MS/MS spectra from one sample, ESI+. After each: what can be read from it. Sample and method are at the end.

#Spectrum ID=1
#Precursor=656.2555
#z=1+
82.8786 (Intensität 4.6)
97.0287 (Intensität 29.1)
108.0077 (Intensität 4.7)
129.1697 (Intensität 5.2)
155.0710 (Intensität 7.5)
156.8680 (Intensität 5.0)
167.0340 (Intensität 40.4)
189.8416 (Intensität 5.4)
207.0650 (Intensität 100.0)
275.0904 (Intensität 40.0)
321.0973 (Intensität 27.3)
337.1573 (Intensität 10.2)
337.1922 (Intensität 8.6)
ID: Likely formula C30H38O15 ([M+NH4]+, ion C30H42NO15+). Confidence 0.85. It comes off at 291 s.
Assigned peaks: 337.1573 = C25H21O+ | 321.0973 = C16H17O7+ | 275.0904 = C15H15O5+ | 207.0650 = C11H11O4+ | 167.0340 = C8H7O4+ | 155.0710 = C8H11O3+ | 97.0287 = C5H5O2+
Structure candidates for C30H38O15 [M+NH4]+, most likely first: COc1cc(C=CC(=O)OCC2(O)COC(OCC3OC(OCCc4ccc(O)cc4)C(O)C(O)C3O)C2O)cc(OC)c1O (in silico), p=12% | COc1cc(C=CC(=O)OCC2(O)COC(OC3C(OCCc4ccc(O)cc4)OC(CO)C(O)C3O)C2O)cc(OC)c1O (in silico), p=4% | not listed, p=84%

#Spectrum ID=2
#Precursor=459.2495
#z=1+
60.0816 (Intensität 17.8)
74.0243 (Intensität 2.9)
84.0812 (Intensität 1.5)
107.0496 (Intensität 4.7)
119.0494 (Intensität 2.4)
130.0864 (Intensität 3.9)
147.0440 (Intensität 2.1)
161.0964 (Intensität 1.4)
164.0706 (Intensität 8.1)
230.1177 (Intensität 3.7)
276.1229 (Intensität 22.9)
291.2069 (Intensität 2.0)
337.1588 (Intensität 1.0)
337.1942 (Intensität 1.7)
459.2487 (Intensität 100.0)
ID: Tentative composition C25H35N2O6+. This ion alone may not settle the call. Confidence 0.51. It comes off at 285 s.
Assigned peaks: 459.2487 = precursor | 291.2069 = C17H27N2O2+ | 276.1229 = C15H18NO4+ | 230.1177 = C14H16NO2+ | 164.0706 = C9H10NO2+ | 161.0964 = C11H13O+ | 147.0440 = C9H7O2+ | 130.0864 = C6H12NO2+ | 119.0494 = C8H7O+ | 107.0496 = C7H7O+ | 84.0812 = C5H10N+ | 74.0243 = C2H4NO2+ | 60.0816 = C3H10N+

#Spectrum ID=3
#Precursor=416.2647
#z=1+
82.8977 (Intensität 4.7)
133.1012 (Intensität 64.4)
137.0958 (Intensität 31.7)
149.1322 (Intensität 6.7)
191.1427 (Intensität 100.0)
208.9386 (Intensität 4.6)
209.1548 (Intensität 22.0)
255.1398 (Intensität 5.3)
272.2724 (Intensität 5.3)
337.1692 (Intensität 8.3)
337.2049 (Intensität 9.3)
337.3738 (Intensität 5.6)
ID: Likely formula C21H34O7 ([M+NH4]+, ion C21H38NO7+). Confidence 0.72. It comes off at 288 s.
Assigned peaks: 209.1548 = C13H21O2+ | 191.1427 = C13H19O+ | 149.1322 = C11H17+ | 137.0958 = C9H13O+ | 133.1012 = C10H13+

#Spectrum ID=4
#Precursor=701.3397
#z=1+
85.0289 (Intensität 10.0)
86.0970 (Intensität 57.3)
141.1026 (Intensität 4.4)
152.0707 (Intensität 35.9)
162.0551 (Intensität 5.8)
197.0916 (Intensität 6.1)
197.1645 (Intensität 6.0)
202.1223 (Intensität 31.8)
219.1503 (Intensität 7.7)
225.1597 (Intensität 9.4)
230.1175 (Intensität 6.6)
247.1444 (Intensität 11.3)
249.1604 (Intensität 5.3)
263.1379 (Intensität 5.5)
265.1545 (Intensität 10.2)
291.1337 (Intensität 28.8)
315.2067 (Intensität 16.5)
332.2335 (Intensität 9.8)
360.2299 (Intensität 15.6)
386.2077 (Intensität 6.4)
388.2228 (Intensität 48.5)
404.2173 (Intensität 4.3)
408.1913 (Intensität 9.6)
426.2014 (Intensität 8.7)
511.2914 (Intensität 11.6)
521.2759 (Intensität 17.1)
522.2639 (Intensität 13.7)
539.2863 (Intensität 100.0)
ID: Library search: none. Candidate ion formulas, none certain: C41H47F2N2O6+ 0.84. Top candidate: [M+H]+ of C41H46F2N2O6. Under C41H47F2N2O6+: peaks explained: 521.2759 C35H35F2N2+, 511.2914 C34H37F2N2+, 426.2014 C29H26F2N+, 404.2173 C27H28F2N+, 291.1337 C15H19N2O4+, 265.1545 C14H21N2O3+, 263.1379 C14H19N2O3+, 230.1175 C14H16NO2+, 225.1597 C12H21N2O2+, 202.1223 C13H16NO+, 197.1645 C11H21N2O+, 197.0916 C9H13N2O3+, 162.0551 C9H8NO2+, 152.0707 C8H10NO2+, 141.1026 C7H13N2O+, 86.0970 C5H12N+, 85.0289 C4H5O2+. Precursor loses C6H10O5 to 539.2863, C6H12O6 to 521.2759. It comes off at 276 s.

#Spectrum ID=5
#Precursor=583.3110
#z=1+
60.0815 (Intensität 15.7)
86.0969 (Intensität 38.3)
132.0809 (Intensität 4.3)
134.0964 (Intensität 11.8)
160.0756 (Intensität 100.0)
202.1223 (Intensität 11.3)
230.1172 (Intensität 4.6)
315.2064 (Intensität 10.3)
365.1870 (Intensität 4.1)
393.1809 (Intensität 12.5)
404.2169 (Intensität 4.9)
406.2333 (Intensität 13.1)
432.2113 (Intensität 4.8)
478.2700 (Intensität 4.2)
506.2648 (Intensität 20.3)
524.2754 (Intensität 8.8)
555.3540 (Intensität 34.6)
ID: Tentative composition C31H43N4O7+. Confidence 0.76. It comes off at 294 s.
Assigned peaks: 524.2754 = C29H38N3O6+ (loss of C2H5NO) | 506.2648 = C29H36N3O5+ (loss of C2H7NO2) | 478.2700 = C28H36N3O4+ | 432.2113 = C22H30N3O6+ | 406.2333 = C21H32N3O5+ | 404.2169 = C21H30N3O5+ | 393.1809 = C23H25N2O4+ | 365.1870 = C22H25N2O3+ | 315.2064 = C19H27N2O2+ | 230.1172 = C14H16NO2+ | 202.1223 = C13H16NO+ | 160.0756 = C10H10NO+ | 134.0964 = C9H12N+ | 132.0809 = C9H10N+ | 86.0969 = C5H12N+ | 60.0815 = C3H10N+

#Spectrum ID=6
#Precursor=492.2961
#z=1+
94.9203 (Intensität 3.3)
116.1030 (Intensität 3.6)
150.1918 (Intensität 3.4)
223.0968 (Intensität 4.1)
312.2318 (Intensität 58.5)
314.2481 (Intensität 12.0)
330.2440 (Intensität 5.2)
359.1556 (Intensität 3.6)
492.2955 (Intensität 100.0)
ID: Tentative composition C27H42NO7+. Confidence 0.76. It comes off at 303 s.
Assigned peaks: 492.2955 = precursor | 330.2440 = C21H32NO2+ | 314.2481 = C21H32NO+ | 312.2318 = C21H30NO+ | 223.0968 = C12H15O4+
Structure candidates for C27H41NO7 [M+H]+, most likely first: CC(=O)OCC=CC(=O)NC1CC(C)C(CC=C(C)C=CC2OC(C)(C)CC3(CO3)C2O)OC1C, p=19% | not listed, p=81%

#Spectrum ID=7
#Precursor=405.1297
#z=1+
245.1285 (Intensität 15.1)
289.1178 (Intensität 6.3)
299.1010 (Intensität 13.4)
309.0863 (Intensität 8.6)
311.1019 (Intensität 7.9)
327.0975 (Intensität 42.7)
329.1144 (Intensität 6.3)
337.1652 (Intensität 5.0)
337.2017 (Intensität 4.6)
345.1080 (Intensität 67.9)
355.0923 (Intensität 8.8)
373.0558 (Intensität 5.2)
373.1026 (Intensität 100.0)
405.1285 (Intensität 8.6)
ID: Likely formula C19H20N2O8 ([M+H]+, ion C19H21N2O8+). Confidence 0.85. It comes off at 289 s.
Assigned peaks: 405.1285 = precursor | 373.1026 = C18H17N2O7+ (loss of CH4O) | 355.0923 = C18H15N2O6+ (loss of CH6O2) | 345.1080 = C17H17N2O6+ (loss of C2H4O2) | 329.1144 = C17H17N2O5+ (loss of C2H4O3) | 327.0975 = C17H15N2O5+ (loss of C2H6O3) | 311.1019 = C17H15N2O4+ (loss of C2H6O4) | 309.0863 = C17H13N2O4+ (loss of C2H8O4) | 299.1010 = C13H17NO7+• | 289.1178 = C15H17N2O4+ | 245.1285 = C14H17N2O2+

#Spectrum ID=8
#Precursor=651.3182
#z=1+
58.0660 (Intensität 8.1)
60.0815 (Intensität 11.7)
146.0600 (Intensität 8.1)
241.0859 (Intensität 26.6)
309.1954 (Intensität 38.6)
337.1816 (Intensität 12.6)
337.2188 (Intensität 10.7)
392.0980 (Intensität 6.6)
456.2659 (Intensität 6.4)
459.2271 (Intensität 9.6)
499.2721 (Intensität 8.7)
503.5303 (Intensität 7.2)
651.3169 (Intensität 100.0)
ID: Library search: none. No formula scored well. Low-mass fragments fit 60.0815 C3H10N+, 58.0660 C3H8N+. It comes off at 293 s.

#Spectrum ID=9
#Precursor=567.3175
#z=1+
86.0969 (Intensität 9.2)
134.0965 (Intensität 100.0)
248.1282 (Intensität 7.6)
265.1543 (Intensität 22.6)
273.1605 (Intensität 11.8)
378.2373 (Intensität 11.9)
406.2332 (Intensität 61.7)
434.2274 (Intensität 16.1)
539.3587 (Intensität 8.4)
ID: Likely formula C31H42N4O6 ([M+H]+, ion C31H43N4O6+). A better scan would help confirm this. Confidence 0.89. It comes off at 295 s.
Assigned peaks: 434.2274 = C22H32N3O6+ | 406.2332 = C21H32N3O5+ | 378.2373 = C20H32N3O4+ | 273.1605 = C16H21N2O2+ | 265.1543 = C14H21N2O3+ | 248.1282 = C14H18NO3+ | 134.0965 = C9H12N+ | 86.0969 = C5H12N+
Structure candidates for C31H42N4O6 [M+H]+, most likely first: CNC(Cc1ccccc1)C(=O)NC1C(=O)NC(CC(C)C)C(=O)NC(C(=O)O)Cc2ccc(cc2)OC1C(C)C (in silico), p=9% | CCC(C)C1NC(=O)C(NC(=O)C(Cc2ccccc2)NC)C(C(C)C)Oc2ccc(cc2)CC(C(=O)O)NC1=O (in silico), p=7% | not listed, p=84%

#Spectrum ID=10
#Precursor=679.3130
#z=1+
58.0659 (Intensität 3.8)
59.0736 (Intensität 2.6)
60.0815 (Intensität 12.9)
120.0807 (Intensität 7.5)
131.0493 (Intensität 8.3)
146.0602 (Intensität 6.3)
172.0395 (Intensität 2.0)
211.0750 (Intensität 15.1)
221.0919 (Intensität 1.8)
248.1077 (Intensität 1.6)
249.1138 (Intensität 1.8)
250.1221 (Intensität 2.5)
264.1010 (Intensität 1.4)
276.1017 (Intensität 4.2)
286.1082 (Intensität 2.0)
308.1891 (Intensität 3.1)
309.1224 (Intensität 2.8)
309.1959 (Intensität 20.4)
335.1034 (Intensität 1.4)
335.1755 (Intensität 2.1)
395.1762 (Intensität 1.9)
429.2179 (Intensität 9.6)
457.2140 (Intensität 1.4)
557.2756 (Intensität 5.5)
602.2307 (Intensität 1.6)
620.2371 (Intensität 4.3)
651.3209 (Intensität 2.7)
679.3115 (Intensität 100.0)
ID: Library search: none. No formula scored well. Precursor loses CO to 651.3209. Low-mass fragments fit 120.0807 C8H10N+, 60.0815 C3H10N+, 58.0659 C3H8N+. Often a marker: 120.0807 (phenylalanine immonium); isomers are possible. It comes off at 302 s.

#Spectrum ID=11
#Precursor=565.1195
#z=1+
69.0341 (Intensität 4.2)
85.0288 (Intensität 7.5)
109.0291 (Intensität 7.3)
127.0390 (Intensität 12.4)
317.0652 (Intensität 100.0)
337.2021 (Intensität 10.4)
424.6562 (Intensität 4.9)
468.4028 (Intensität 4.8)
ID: [M+H]+ of C25H24O15; probably Isorhamnetin 3-(6''-malonylglucoside), COc1cc(-c2oc3cc(O)cc(O)c3c(=O)c2OC2OC(COC(=O)CC(=O)O)C(O)C(O)C2O)ccc1O or a near isomer. Confidence 0.88. It comes off at 304 s.
Assigned peaks: 317.0652 = C16H13O7+ | 127.0390 = C6H7O3+ | 109.0291 = C6H5O2+ | 85.0288 = C4H5O2+ | 69.0341 = C4H5O+
Structure candidates for C25H24O15 [M+H]+, most likely first: Isorhamnetin 3-(6''-malonylglucoside), COc1cc(-c2oc3cc(O)cc(O)c3c(=O)c2OC2OC(COC(=O)CC(=O)O)C(O)C(O)C2O)ccc1O, p=35% | not listed, p=65%

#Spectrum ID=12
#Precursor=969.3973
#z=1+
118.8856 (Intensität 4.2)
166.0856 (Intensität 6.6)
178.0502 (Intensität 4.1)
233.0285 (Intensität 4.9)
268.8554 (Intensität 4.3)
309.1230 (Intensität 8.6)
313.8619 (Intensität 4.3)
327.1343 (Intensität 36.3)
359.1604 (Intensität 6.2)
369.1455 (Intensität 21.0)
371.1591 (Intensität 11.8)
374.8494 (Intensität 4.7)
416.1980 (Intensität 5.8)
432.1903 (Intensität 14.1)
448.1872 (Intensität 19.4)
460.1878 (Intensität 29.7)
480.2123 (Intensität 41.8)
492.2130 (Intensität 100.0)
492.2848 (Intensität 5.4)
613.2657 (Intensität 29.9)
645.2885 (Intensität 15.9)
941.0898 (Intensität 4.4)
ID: Likely formula C47H60N4O18 ([M+H]+, ion C47H61N4O18+). Confidence 0.88. It comes off at 301 s.
Assigned peaks: 492.2848 = C29H38N3O4+ | 492.2130 = C27H30N3O6+ | 480.2123 = C26H30N3O6+ | 460.1878 = C26H26N3O5+ | 448.1872 = C25H26N3O5+ | 416.1980 = C25H26N3O3+ | 371.1591 = C20H23N2O5+ | 369.1455 = C20H21N2O5+ | 359.1604 = C19H23N2O5+ | 327.1343 = C18H19N2O4+ | 309.1230 = C18H17N2O3+ | 233.0285 = C8H9O8+ | 178.0502 = C9H8NO3+ | 166.0856 = C9H12NO2+
Structure candidates for C47H60N4O18 [M+H]+, most likely first: C=CC1=C(C)C(Cc2[nH]c(C3c4[nH]c(Cc5[nH]c(C=O)c(C)c5CCOC5OC(COC6OC(CO)C(O)C(O)C6O)C(O)C(O)C5O)c(C)c4C(=O)C3C(=O)OC)c(CCC(=O)O)c2C)NC1=O (in silico), p=4% | C=CC1=C(C)C(Cc2[nH]c(C3c4[nH]c(Cc5[nH]c(C=O)c(C)c5CCOC5OC(CO)C(O)C(O)C5OC5OC(CO)C(O)C(O)C5O)c(C)c4C(=O)C3C(=O)OC)c(CCC(=O)O)c2C)NC1=O (in silico), p=3% | C=CC1=C(C)C(Cc2[nH]c(C3c4[nH]c(Cc5[nH]c(C=O)c(C)c5CCOC5OC(CO)C(O)C(O)C5O)c(C)c4C(=O)C3C(=O)OC)c(CCC(=O)OC3OC(CO)C(O)C(O)C3O)c2C)NC1=O (in silico), p=3% | not listed, p=90%

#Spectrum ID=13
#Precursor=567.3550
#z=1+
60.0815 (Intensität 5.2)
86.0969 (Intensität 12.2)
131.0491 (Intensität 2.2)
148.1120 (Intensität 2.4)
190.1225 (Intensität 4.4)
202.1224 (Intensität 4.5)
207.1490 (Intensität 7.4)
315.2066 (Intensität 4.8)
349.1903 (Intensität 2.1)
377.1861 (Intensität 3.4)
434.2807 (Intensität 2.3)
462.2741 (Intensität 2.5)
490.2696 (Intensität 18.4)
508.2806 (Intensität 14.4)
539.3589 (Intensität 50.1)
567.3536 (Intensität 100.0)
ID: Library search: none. No formula scored well. Precursor loses CO to 539.3589, C3H9N to 508.2806. Low-mass fragments fit 86.0969 C5H12N+, 60.0815 C3H10N+. Often a marker: 86.0969 (leucine or isoleucine immonium); isomers are possible. It comes off at 299 s.

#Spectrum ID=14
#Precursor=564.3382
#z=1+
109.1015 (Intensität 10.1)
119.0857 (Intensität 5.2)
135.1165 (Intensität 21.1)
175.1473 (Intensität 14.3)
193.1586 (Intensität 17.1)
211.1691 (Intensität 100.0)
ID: Likely formula C27H46O11 ([M+NH4]+, ion C27H50NO11+). Confidence 0.77. It comes off at 278 s.
Assigned peaks: 211.1691 = C13H23O2+ | 193.1586 = C13H21O+ | 175.1473 = C13H19+ | 135.1165 = C10H15+ | 119.0857 = C9H11+ | 109.1015 = C8H13+

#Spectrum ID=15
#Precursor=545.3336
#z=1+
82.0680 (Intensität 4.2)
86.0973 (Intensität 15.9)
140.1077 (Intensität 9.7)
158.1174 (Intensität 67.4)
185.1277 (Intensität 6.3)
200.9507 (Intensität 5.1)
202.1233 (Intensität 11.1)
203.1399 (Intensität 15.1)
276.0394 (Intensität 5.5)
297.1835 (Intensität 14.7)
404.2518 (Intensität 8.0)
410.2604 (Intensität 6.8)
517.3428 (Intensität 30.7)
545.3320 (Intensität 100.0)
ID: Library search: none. Candidate ion formulas, none certain: C27H50N2O7P+ 0.15. Low-mass fragments fit 140.1077 C8H14NO+, 86.0973 C5H12N+. Often a marker: 86.0973 (leucine or isoleucine immonium); isomers are possible. It comes off at 284 s.

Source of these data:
Species: Aglaonema commutatum
Acquired on: Orbitrap Fusion
Study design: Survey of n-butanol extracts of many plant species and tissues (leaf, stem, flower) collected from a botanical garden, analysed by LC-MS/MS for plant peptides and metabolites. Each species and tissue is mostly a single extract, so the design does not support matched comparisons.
Material: stem
Setting: botanical garden, adult live plants
Study: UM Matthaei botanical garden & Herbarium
Keywords: Plant peptides
